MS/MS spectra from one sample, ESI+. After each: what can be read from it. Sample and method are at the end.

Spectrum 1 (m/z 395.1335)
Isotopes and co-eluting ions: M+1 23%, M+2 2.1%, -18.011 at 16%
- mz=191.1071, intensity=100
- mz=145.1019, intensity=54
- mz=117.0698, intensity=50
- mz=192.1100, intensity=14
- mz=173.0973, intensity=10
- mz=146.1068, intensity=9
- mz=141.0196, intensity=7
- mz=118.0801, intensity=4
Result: Ion C19H23O9+, likely [M+H]+ of C19H22O9; structure open. Elutes at 5.2 min. Collision energy 15.
Annotated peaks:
  191.1071 = C12H15O2+
  173.0973 = C12H13O+
  145.1019 = C11H13+
  141.0196 = C6H5O4+
  117.0698 = C9H9+

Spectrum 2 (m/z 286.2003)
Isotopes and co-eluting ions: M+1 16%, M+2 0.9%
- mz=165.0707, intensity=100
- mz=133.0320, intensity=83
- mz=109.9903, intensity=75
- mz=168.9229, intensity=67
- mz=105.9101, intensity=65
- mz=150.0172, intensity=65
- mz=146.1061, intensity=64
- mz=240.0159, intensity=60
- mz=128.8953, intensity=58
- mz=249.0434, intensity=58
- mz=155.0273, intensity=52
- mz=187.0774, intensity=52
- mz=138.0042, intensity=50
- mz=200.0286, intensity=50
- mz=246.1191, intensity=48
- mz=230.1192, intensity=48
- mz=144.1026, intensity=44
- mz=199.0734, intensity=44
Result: Composition C15H28NO4+; not identified further. This scan alone may not settle the call. Some main peaks are unassigned, so the spectrum may be mixed. Elutes at 5.2 min. Collision energy 15.

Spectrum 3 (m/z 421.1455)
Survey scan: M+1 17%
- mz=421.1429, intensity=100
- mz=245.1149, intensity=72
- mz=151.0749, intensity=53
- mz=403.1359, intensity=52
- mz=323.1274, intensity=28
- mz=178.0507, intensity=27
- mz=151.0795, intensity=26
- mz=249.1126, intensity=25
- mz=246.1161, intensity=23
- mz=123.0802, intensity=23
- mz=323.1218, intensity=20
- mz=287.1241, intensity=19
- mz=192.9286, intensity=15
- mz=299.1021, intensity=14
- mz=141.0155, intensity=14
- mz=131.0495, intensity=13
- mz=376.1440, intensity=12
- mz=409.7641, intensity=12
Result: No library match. Formula: undetermined. Neutral losses: H2O to 403.1359, C6H8O6 to 245.1149. Elutes at 5.3 min. Collision energy 15.

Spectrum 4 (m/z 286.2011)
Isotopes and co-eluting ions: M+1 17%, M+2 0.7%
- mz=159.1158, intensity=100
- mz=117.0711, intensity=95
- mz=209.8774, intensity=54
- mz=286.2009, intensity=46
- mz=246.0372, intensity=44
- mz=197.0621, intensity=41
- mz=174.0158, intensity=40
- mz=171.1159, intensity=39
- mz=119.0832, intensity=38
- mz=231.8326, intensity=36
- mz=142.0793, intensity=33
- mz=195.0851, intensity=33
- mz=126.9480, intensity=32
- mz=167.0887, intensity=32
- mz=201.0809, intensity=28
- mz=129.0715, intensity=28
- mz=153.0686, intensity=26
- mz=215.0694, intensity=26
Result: Best ion formula, uncertain: C15H28NO4+. This scan alone may not settle the call. Some main peaks are unassigned, so the spectrum may be mixed. Elutes at 5.5 min. Collision energy 15.

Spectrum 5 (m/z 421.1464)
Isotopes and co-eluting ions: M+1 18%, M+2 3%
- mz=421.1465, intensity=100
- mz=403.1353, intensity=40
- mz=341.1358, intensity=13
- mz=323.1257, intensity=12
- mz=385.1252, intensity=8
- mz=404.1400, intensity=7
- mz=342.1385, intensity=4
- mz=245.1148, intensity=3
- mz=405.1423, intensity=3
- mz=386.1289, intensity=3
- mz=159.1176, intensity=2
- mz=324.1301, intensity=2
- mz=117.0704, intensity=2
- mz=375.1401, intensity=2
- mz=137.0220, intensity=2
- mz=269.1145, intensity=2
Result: Ion C19H26NaO9+, likely [M+Na]+ of C19H26O9; structure open. This scan alone may not settle the call. Elutes at 5.5 min. Collision energy 15.
Annotated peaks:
  421.1465 = precursor
  403.1353 = C19H24NaO8+ (loss of H2O)
  375.1401 = C18H24NaO7+ (loss of CH2O2)
  341.1358 = C18H22NaO5+ (loss of CH4O4)
  269.1145 = C15H18NaO3+ (loss of C4H8O6)
  245.1148 = C13H18NaO3+ (loss of C6H8O6)
  159.1176 = C12H15+
  137.0220 = C5H6NaO3+
  117.0704 = C9H9+

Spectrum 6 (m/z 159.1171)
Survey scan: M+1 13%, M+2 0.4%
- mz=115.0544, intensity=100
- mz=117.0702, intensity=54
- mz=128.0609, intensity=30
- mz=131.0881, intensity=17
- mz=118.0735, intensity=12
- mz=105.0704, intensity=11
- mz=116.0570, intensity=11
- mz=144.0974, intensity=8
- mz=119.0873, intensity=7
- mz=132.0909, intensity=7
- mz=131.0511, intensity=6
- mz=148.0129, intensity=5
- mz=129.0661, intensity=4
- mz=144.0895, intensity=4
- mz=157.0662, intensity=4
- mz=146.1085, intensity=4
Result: Composition C12H15+; not identified further. This scan alone may not settle the call. Elutes at 5.6 min. Collision energy 15.
Annotated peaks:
  117.0702 = C9H9+ (loss of C3H6)
  115.0544 = C9H7+ (loss of C3H8)
  105.0704 = C8H9+ (loss of C4H6)

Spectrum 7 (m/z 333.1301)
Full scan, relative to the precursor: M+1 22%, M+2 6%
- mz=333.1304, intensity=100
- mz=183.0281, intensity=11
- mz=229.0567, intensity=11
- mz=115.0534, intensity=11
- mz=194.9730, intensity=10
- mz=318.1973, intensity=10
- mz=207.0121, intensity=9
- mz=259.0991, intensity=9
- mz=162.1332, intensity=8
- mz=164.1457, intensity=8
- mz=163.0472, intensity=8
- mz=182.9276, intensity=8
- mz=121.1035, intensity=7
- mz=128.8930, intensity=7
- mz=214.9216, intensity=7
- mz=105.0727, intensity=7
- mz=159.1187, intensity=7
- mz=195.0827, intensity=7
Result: Best ion formula, uncertain: C16H22NaO6+. Another ion of the same compound would help confirm this. Elutes at 5.6 min. Collision energy 15.

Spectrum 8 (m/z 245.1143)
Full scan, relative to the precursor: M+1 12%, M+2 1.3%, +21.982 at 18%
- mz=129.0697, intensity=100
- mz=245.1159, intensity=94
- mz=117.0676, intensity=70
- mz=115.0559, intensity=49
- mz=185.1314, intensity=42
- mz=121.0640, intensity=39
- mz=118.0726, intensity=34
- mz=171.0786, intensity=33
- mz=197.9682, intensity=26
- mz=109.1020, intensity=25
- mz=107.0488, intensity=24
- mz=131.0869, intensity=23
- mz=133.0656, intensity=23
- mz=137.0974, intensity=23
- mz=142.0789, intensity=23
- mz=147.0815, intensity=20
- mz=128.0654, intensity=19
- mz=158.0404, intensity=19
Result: Best ion formula, uncertain: C13H18NaO3+. Another ion of the same compound would help confirm this. Elutes at 6.1 min. Collision energy 15.
Annotated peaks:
  245.1159 = precursor
  171.0786 = C10H12NaO+ (loss of C3H6O2)
  147.0815 = C10H11O+ (loss of C3H7NaO2)
  137.0974 = C9H13O+ (loss of C4H5NaO2)
  133.0656 = C9H9O+ (loss of C4H9NaO2)
  131.0869 = C10H11+ (loss of C3H7NaO3)
  129.0697 = C10H9+ (loss of C3H9NaO3)
  121.0640 = C8H9O+ (loss of C5H9NaO2)
  109.1020 = C8H13+ (loss of C5H5NaO3)
  107.0488 = C7H7O+ (loss of C6H11NaO2)

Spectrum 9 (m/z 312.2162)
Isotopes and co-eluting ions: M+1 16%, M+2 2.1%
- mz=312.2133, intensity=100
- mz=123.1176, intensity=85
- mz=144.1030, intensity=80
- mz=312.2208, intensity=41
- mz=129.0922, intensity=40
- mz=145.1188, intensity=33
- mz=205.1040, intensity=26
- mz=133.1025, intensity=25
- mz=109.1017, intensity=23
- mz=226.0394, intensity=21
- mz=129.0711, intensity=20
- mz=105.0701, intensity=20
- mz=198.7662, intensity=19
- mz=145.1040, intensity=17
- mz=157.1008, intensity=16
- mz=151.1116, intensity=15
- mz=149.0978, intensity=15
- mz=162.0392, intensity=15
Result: Best ion formula, uncertain: C17H30NO4+. Elutes at 6.4 min. Collision energy 15.

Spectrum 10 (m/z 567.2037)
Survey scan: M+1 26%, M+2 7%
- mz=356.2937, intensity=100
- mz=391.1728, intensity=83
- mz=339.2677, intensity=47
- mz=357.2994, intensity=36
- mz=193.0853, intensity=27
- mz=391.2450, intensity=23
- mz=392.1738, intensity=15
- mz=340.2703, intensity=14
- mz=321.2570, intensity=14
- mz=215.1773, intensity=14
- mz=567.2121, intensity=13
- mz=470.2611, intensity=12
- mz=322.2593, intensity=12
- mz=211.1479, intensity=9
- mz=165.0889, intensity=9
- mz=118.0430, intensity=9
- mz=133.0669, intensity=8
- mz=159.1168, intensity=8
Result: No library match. Formula: undetermined. Neutral losses: C6H8O6 to 391.1728. By mass alone: 159.1168 C12H15+. Elutes at 6.9 min. Collision energy 15.

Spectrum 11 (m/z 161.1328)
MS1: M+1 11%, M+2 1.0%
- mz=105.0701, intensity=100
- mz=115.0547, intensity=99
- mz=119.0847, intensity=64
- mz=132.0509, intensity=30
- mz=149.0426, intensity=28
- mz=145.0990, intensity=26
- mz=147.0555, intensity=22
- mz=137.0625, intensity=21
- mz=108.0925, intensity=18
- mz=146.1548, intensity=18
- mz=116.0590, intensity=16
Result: Best ion formula, uncertain: C12H17+. Some main peaks are unassigned, so the spectrum may be mixed. Elutes at 7.0 min. Collision energy 15.

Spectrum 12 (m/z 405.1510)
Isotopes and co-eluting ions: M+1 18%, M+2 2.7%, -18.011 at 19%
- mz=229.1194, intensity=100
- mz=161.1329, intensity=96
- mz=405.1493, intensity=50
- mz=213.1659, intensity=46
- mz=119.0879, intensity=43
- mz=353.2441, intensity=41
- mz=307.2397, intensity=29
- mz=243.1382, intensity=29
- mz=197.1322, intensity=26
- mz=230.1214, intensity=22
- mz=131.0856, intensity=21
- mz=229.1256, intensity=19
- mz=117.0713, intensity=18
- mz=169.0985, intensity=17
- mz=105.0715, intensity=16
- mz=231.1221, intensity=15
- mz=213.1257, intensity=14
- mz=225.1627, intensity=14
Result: Ion C19H26NaO8+, likely [M+Na]+ of C19H26O8; structure open. This scan alone may not settle the call. Elutes at 7.1 min. Collision energy 15.
Possible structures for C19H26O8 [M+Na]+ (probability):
  CC(C)Cc1ccc(C(C)C(=O)OC2OC(C(=O)O)C(O)C(O)C2O)cc1, p=0.43
  other, p=0.57
Annotated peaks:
  405.1493 = precursor
  243.1382 = C16H19O2+ (loss of C3H7NaO6)
  229.1194 = C13H18NaO2+ (loss of C6H8O6)
  213.1659 = C16H21+ (loss of C3H5NaO8)
  213.1257 = C13H18NaO+ (loss of C6H8O7)
  197.1322 = C15H17+
  161.1329 = C12H17+
  131.0856 = C10H11+
  117.0713 = C9H9+

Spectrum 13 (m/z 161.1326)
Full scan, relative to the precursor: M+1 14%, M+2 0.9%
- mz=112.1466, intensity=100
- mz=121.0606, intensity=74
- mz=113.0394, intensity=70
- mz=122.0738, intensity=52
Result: Composition C12H17+; not identified further. This scan alone may not settle the call. Some main peaks are unassigned, so the spectrum may be mixed. Elutes at 7.5 min. Collision energy 15.

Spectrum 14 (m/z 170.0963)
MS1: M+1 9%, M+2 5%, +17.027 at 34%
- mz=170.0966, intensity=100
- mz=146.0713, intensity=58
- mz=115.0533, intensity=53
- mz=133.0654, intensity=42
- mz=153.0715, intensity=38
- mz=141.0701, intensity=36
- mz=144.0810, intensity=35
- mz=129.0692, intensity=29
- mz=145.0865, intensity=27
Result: Composition C12H12N+; not identified further. This scan alone may not settle the call. Elutes at 8.6 min. Collision energy 15.

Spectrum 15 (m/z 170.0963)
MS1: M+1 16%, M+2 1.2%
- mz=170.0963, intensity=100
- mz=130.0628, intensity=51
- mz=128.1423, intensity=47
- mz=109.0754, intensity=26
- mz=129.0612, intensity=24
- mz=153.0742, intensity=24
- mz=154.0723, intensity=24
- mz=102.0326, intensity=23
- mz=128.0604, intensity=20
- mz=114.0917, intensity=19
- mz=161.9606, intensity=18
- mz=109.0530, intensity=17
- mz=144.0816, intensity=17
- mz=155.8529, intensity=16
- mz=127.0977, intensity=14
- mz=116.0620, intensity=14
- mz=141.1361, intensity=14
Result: Composition C12H12N+; not identified further. This scan alone may not settle the call. Some main peaks are unassigned, so the spectrum may be mixed. Elutes at 9.6 min. Collision energy 15.

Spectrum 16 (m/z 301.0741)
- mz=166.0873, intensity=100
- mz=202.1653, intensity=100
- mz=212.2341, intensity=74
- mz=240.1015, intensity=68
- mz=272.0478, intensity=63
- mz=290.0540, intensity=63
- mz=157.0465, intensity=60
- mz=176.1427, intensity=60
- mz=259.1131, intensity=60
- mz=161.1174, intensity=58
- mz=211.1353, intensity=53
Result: Composition C18H15NaOP+; not identified further. Another ion of the same compound would help confirm this. Some main peaks are unassigned, so the spectrum may be mixed. The spectrum may be mixed. Elutes at 9.9 min. Collision energy 15.

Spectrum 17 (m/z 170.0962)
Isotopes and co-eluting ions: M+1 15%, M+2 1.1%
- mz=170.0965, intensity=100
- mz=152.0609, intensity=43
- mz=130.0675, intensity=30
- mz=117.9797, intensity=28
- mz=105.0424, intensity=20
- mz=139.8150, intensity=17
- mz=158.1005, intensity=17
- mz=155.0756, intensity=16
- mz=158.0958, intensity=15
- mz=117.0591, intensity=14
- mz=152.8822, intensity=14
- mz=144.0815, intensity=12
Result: Best ion formula, uncertain: C12H12N+. Elutes at 9.9 min. Collision energy 15.

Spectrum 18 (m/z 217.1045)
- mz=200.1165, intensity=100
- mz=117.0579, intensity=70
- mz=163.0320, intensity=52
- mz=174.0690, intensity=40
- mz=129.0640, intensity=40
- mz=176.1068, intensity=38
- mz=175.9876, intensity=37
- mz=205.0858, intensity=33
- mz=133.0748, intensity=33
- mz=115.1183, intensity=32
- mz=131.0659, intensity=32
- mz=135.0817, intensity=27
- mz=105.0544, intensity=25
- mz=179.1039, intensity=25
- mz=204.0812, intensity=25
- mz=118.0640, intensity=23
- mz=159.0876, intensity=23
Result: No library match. Formula: undetermined. By mass alone: 105.0544 C4H9O3+. Elutes at 10.0 min. Collision energy 15.

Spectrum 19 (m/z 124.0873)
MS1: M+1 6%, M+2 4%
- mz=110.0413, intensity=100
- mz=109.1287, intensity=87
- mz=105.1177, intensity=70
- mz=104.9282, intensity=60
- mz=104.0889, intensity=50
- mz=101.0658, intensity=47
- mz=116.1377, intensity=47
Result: Composition C6H10N3+; not identified further. This scan alone may not settle the call. Some main peaks are unassigned, so the spectrum may be mixed. Elutes at 10.2 min. Collision energy 15.

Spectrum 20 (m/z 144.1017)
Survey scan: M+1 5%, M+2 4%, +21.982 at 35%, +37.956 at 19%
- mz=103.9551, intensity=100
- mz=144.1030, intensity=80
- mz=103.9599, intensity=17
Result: Best ion formula, uncertain: C7H14NO2+. This scan alone may not settle the call. Elutes at 10.2 min. Collision energy 15.

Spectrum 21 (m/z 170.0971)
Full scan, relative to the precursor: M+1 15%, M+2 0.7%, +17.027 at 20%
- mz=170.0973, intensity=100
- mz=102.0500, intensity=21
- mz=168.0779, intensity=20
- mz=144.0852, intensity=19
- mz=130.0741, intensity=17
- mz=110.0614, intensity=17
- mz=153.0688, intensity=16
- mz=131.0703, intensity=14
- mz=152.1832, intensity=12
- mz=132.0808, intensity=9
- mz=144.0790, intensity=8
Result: Best ion formula, uncertain: C12H12N+. This scan alone may not settle the call. Some main peaks are unassigned, so the spectrum may be mixed. Elutes at 10.2 min. Collision energy 15.

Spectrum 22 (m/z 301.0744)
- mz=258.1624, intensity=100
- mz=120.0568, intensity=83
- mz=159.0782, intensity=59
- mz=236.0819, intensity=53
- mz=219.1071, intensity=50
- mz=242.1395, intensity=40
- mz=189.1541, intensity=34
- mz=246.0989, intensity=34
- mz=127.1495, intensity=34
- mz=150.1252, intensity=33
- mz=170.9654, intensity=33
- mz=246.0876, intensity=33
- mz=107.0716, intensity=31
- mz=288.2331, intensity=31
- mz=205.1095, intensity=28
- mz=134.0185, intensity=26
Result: Composition C18H15NaOP+; not identified further. Another ion of the same compound would help confirm this. Some main peaks are unassigned, so the spectrum may be mixed. The spectrum may be mixed. Elutes at 10.6 min. Collision energy 15.

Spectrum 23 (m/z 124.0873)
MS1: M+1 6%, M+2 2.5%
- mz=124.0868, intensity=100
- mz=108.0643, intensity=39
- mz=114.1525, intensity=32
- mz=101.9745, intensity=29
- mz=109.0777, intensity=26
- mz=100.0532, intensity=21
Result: Best ion formula, uncertain: C6H10N3+. This scan alone may not settle the call. Some main peaks are unassigned, so the spectrum may be mixed. Elutes at 10.7 min. Collision energy 15.

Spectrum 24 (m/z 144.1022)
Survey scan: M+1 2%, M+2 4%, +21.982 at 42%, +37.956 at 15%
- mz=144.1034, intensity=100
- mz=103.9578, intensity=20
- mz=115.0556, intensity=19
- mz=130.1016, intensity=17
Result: Best ion formula, uncertain: C7H14NO2+. Elutes at 10.7 min. Collision energy 15.

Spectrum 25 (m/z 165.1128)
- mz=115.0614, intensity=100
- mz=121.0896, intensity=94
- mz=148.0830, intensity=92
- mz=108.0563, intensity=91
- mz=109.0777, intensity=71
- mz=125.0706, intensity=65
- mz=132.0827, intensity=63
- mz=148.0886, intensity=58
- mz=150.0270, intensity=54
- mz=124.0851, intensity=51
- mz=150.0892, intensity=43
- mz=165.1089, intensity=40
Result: Best ion formula, uncertain: C8H13N4+. This scan alone may not settle the call. The spectrum may be mixed. Elutes at 10.9 min. Collision energy 15.

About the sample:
Acquired on: Waters SYNAPT G2-S
